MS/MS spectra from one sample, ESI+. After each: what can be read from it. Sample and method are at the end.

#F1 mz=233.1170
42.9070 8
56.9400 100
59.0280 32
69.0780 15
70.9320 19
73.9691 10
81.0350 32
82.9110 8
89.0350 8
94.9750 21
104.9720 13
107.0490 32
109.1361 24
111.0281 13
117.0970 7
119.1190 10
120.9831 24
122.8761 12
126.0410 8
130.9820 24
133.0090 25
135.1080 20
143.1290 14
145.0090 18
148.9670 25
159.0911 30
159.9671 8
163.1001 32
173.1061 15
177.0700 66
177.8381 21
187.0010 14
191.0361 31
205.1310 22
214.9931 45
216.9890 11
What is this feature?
Formula: undetermined. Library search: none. Retention 2755 s.

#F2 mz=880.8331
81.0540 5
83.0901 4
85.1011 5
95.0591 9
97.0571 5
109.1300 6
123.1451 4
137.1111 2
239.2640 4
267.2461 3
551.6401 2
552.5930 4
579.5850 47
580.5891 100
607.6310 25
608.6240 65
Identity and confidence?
Ion formula probably C55H110NO6+. Retention 2755 s.

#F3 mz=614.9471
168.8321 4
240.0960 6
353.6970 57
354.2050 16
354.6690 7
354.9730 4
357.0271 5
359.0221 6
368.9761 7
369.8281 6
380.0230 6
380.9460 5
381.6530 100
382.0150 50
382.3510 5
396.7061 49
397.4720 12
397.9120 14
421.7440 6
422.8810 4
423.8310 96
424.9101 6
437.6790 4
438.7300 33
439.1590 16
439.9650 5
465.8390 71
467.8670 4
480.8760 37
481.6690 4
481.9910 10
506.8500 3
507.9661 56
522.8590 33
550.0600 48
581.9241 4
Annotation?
Likely inorganic or metal-containing ion. Retention 2753 s.

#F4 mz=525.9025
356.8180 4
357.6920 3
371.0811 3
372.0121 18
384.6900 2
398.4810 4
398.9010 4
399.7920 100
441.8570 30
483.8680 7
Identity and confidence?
Likely inorganic or metal-containing ion. This scan alone may not settle the call. Retention 2753 s.

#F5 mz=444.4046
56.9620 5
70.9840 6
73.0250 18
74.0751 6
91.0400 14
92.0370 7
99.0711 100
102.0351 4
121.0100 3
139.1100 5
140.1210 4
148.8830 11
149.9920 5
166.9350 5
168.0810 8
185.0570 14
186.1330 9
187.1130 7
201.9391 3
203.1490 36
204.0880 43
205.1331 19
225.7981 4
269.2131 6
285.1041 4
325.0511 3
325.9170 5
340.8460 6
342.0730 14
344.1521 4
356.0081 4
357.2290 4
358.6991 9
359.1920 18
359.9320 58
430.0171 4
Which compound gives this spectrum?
Ion formula probably C26H54NO4+. This scan alone may not settle the call. Much of the strong signal is not assigned to this ion. Retention 2753 s.

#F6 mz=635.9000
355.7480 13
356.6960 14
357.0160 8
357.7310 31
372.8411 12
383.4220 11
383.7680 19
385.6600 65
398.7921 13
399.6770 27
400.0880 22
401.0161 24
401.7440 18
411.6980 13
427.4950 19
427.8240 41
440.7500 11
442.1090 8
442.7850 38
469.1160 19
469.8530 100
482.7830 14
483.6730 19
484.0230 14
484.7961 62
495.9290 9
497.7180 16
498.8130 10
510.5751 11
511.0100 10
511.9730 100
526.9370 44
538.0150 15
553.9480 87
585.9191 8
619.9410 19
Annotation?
Likely inorganic or metal-containing ion. Retention 2754 s.

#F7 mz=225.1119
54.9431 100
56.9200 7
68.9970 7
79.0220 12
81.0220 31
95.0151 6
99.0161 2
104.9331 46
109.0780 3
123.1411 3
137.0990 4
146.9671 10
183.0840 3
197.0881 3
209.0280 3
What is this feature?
Ion formula C12H17O4+; adduct and structure open. This scan alone may not settle the call. Much of the strong signal is not assigned to this ion. Retention 2754 s.

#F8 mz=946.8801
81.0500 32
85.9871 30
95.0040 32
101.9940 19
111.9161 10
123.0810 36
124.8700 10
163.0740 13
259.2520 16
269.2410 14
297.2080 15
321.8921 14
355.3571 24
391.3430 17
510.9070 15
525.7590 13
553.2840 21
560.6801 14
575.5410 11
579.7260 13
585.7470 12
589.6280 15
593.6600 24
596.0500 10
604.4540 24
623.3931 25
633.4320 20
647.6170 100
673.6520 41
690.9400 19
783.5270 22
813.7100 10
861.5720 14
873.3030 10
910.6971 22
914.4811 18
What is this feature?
Ion formula probably C60H116NO6+. Retention 2753 s.

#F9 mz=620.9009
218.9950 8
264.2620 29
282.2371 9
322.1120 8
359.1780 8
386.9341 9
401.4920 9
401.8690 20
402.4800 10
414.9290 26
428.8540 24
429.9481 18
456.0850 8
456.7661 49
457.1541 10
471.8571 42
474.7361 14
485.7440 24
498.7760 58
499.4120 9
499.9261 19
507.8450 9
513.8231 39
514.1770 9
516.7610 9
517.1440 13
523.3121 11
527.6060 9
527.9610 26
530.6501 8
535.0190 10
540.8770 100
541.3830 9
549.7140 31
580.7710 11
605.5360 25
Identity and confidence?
Likely inorganic or metal-containing ion. Retention 2754 s.

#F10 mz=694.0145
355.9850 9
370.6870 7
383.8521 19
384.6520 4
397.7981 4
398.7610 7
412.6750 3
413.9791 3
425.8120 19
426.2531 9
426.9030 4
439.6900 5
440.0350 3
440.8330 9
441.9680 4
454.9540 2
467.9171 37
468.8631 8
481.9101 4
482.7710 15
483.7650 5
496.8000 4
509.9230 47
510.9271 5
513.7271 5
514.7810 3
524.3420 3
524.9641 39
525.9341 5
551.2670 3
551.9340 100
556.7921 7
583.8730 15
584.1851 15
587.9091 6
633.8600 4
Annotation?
Likely inorganic or metal-containing ion. Retention 2754 s.

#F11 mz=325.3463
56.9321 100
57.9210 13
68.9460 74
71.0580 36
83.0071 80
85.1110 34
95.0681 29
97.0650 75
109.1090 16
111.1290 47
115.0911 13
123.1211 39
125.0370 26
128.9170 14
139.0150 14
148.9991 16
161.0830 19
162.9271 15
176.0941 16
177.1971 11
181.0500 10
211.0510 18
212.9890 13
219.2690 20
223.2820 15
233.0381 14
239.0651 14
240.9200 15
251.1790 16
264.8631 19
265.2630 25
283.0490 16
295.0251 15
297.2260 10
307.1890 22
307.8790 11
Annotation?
Formula: undetermined. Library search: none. Retention 2753 s.

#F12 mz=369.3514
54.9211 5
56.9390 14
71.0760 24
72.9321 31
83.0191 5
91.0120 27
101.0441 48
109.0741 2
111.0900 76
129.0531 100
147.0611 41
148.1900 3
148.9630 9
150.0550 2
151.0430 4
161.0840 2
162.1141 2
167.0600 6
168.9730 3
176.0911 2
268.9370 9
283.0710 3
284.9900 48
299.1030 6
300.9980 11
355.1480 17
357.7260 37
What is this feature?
Ion formula probably C27H45+. Possibly formed in the source. Much of the strong signal is not assigned to this ion. Retention 2754 s.

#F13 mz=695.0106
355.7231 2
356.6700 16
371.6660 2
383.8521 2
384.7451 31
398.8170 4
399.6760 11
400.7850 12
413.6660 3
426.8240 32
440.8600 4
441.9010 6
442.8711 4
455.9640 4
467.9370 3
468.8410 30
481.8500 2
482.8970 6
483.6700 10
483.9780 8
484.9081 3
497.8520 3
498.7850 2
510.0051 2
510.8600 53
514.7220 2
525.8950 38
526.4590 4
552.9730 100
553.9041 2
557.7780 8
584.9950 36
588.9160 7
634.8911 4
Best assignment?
Likely inorganic or metal-containing ion. Retention 2754 s.

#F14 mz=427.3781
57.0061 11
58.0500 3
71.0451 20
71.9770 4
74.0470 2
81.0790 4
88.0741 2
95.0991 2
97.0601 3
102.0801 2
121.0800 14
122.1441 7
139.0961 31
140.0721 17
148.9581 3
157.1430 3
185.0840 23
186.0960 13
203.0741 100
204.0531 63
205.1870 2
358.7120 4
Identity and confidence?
Ion formula C26H51O4+; adduct and structure open. This scan alone may not settle the call. Much of the strong signal is not assigned to this ion. Retention 2753 s.

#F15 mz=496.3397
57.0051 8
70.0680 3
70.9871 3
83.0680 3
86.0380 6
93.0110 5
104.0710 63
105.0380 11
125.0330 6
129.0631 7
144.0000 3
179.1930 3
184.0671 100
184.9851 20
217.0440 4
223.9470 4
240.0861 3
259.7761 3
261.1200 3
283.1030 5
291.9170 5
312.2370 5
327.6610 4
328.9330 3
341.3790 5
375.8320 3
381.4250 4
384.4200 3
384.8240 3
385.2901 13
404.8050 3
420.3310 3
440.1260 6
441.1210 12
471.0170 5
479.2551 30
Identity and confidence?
Ion formula probably C24H51NO7P+. Much of the strong signal is not assigned to this ion. Retention 2753 s.

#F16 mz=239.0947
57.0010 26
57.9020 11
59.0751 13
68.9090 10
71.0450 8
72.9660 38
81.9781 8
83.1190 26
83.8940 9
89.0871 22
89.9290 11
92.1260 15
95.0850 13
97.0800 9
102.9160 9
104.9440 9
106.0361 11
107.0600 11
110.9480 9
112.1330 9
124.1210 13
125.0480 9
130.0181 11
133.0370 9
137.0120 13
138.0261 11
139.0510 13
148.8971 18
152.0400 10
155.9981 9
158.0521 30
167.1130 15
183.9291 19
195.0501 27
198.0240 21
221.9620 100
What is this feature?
Formula: undetermined. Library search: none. Retention 2754 s.

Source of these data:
Organism: Homo sapiens
Acquired on: Orbitrap Eclipse
This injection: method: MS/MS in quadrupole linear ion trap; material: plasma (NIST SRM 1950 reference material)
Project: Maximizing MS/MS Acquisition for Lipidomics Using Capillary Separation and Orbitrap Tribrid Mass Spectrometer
Keywords: lipidomics, nanoLC, tribrid instrument
Accession: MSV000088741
